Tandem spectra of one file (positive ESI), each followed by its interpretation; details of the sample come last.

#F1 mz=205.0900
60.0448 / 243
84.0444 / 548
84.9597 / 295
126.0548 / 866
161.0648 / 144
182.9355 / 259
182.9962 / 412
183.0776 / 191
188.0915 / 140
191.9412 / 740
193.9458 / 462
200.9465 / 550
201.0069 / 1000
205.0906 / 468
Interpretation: Composition C8H14NO5+; not identified further. What was isolated is the M+1 isotope of that ion. Eluted at 1.2 min.

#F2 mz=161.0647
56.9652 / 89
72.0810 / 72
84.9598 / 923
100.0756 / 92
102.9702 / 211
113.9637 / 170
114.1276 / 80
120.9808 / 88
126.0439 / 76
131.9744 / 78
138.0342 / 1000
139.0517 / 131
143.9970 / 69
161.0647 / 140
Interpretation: Formula: undetermined. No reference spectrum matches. Eluted at 4.2 min.

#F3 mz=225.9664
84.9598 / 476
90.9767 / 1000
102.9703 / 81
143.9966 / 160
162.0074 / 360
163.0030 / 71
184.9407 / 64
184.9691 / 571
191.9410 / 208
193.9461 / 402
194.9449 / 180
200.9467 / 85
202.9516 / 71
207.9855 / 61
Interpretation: Likely inorganic or metal-containing ion. Eluted at 4.4 min.

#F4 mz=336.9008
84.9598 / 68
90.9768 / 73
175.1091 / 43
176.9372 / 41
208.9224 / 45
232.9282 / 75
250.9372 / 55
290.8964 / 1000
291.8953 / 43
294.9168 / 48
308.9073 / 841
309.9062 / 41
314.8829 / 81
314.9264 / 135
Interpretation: Likely inorganic or metal-containing ion. Eluted at 5.3 min.

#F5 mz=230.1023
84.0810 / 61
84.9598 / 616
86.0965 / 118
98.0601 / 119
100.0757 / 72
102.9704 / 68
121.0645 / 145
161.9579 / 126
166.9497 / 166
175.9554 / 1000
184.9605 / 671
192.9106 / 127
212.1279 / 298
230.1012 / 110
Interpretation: Tentative composition C10H16NO5+. The call may need more than this one scan. Some main peaks are unassigned, so the spectrum may be mixed. Eluted at 5.7 min.

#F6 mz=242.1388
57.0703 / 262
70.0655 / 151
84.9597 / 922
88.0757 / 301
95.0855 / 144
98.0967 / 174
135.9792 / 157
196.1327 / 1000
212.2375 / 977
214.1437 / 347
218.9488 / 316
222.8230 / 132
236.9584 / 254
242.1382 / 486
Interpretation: Tentative composition C12H20NO4+. Eluted at 6.0 min.

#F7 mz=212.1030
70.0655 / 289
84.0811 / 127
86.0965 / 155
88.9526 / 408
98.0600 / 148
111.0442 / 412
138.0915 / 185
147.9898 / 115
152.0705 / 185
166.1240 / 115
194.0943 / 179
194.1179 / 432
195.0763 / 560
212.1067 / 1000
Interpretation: Losses from the precursor: NH3 to 195.0763. Low-mass fragments fit 152.0705 C8H10NO2+, 138.0915 C8H12NO+, 111.0442 C6H7O2+, 98.0600 C5H8NO+, 86.0965 C5H12N+, 84.0811 C5H10N+, 70.0655 C4H8N+. Commonly read as 86.0965 (leucine or isoleucine immonium), 84.0811 (lysine or pipecolate immonium), 70.0655 (proline immonium), though other structures fit. Formula: undetermined. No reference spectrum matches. Eluted at 7.5 min.

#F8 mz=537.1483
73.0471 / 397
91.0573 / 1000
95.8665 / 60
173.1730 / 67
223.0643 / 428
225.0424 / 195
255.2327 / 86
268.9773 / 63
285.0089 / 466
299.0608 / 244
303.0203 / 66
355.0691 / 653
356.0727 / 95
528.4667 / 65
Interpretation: Likely siloxane background ion. Eluted at 8.0 min.

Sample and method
Acquired on: Q Exactive
Study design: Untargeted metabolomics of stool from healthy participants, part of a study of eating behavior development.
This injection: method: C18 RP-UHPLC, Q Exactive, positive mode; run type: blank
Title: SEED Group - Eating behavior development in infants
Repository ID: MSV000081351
